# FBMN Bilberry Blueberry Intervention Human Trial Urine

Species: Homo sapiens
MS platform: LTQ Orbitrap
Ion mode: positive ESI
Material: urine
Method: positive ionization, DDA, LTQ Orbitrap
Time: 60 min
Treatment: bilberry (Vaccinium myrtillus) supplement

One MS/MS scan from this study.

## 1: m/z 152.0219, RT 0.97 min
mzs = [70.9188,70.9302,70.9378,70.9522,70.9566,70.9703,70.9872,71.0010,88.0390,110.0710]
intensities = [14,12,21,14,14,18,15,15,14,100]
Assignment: Not annotated.
